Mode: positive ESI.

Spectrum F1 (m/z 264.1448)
[122.072,1.00] | [86.097,0.81] = C5H12N+ | [164.107,0.50] = C10H14NO+ | [144.048,0.27] | [72.081,0.26] = C4H10N+ | [84.081,0.23] = C5H10N+ | [70.066,0.18] = C4H8N+ | [101.060,0.18] = C5H9O2+ | [55.055,0.15] = C4H7+ | [147.113,0.13] | [129.103,0.12] | [130.087,0.11] = C6H12NO2+ | [110.072,0.11] | [120.081,0.09] = C8H10N+ | [69.070,0.08] = C5H9+ | [87.100,0.08] | [166.123,0.08] = C10H16NO+ | [175.119,0.08]
-> Ion formula probably C11H22NO6+. The call may need more than this one scan. tR 1.2 min.

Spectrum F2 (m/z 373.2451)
[86.097,1.00] = C5H12N+ | [147.077,0.64] = C5H11N2O3+ | [130.050,0.36] = C5H8NO3+ | [199.181,0.33] = C11H23N2O+ | [227.176,0.10] = C12H23N2O2+ | [260.161,0.07] = C11H22N3O4+ | [84.045,0.07] = C4H6NO+ | [72.081,0.06] = C4H10N+ | [101.071,0.05] = C4H9N2O+ | [203.140,0.05] = C9H19N2O3+ | [132.102,0.05] = C6H14NO2+ | [70.066,0.04] = C4H8N+ | [84.081,0.04] = C5H10N+ | [87.100,0.04] | [148.080,0.04] | [127.051,0.04] | [200.185,0.04] | [244.093,0.03]
-> Tentatively Ile-Ile-Gln, CCC(C)C(N)C(=O)NC(C(=O)NC(CCC(N)=O)C(=O)O)C(C)CC or a related isomer (C17H32N4O5, [M+H]+). Class: Polypeptides. tR 1.2 min.
Structure candidates for C17H32N4O5 [M+H]+, most likely first: Ile-Ile-Gln, CCC(C)C(N)C(=O)NC(C(=O)NC(CCC(N)=O)C(=O)O)C(C)CC: 12% | Ile-Leu-Gln, CCC(C)C(N)C(=O)NC(CC(C)C)C(=O)NC(CCC(N)=O)C(=O)O: 4% | Leu-Leu-Gln, CC(C)CC(N)C(=O)NC(CC(C)C)C(=O)NC(CCC(N)=O)C(=O)O: 3% | something else: 81%

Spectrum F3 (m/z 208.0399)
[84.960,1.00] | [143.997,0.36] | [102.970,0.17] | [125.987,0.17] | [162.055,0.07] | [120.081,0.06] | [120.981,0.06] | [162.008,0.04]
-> Reads as calcium adduct ion (CaC7H10N3O2+). tR 1.2 min.

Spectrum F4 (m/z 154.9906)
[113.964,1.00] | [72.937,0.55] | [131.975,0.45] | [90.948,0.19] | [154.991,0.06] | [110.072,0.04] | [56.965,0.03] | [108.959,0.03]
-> Likely inorganic or metal-containing ion. tR 1.2 min.

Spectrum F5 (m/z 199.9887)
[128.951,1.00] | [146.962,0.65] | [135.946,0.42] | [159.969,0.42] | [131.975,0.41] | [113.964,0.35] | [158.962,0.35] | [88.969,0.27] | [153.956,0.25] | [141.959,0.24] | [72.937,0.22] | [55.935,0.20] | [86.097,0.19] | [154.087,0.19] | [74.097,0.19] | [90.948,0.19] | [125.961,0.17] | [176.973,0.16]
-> Likely inorganic or metal-containing ion. tR 1.2 min.

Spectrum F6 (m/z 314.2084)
[314.208,1.00] = C15H28N3O4+ precursor | [269.186,0.43] = C14H25N2O3+ | [114.067,0.21] = C4H8N3O+ | [84.081,0.21] = C5H10N+ | [70.066,0.19] = C4H8N+ | [86.097,0.18] = C5H12N+ | [251.176,0.12] = C14H23N2O2+ | [72.081,0.12] = C4H10N+ | [173.129,0.11] = C8H17N2O2+ | [215.139,0.09] = C10H19N2O3+ | [130.087,0.08] = C6H12NO2+ | [116.071,0.08] = C5H10NO2+ | [201.124,0.08] = C9H17N2O3+ | [270.190,0.07] | [157.097,0.07] = C7H13N2O2+ | [112.112,0.06] = C7H14N+ | [129.103,0.05] = C6H13N2O+ | [185.129,0.05] = C9H17N2O2+
-> C15H28N3O4+; most likely C15H27N3O4 as [M+H]+. No structure assigned. A better scan would help confirm this. tR 1.3 min.
Structure candidates for C15H27N3O4 [M+H]+, most likely first: Pro-Val-Val, CC(C)C(NC(=O)C(NC(=O)C1CCCN1)C(C)C)C(=O)O: 43% | something else: 57%

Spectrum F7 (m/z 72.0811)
[72.081,1.00] = C4H10N+ precursor | [55.055,0.77] = C4H7+ | [57.058,0.22] | [56.058,0.04] | [56.050,0.02]
-> Ion formula probably C4H10N+. tR 1.3 min.

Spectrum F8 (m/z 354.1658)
[116.071,1.00] = C5H10NO2+ | [208.098,0.73] = C11H14NO3+ | [143.082,0.61] = C6H11N2O2+ | [161.092,0.59] = C6H13N2O3+ | [120.081,0.58] = C8H10N+ | [189.088,0.53] = C7H13N2O4+ | [72.081,0.51] = C4H10N+ | [84.081,0.48] = C5H10N+ | [86.097,0.47] = C5H12N+ | [166.087,0.47] = C9H12NO2+ | [70.066,0.45] = C4H8N+ | [180.102,0.45] = C10H14NO2+ | [110.072,0.34] = C5H8N3+ | [98.060,0.26] = C5H8NO+ | [221.056,0.23] = C10H9N2O4+ | [60.045,0.23] = C2H6NO+ | [136.076,0.22] = C8H10NO+ | [292.013,0.21]
-> [M+H]+ of C16H23N3O6; probably Ser-Thr-Phe, CC(O)C(NC(=O)C(N)CO)C(=O)NC(Cc1ccccc1)C(=O)O or a near isomer. Class: Polypeptides. tR 1.3 min.
Structure candidates for C16H23N3O6 [M+H]+, most likely first: Ser-Thr-Phe, CC(O)C(NC(=O)C(N)CO)C(=O)NC(Cc1ccccc1)C(=O)O: 71% | something else: 29%

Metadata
Organism or sample type: Mus musculus
MS platform: Q-Exactive
Study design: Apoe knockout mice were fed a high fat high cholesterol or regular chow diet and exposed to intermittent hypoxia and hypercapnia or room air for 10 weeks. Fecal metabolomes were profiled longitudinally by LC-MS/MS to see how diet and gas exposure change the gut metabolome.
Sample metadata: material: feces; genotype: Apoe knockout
Project: ApoEKO IHC mousegut
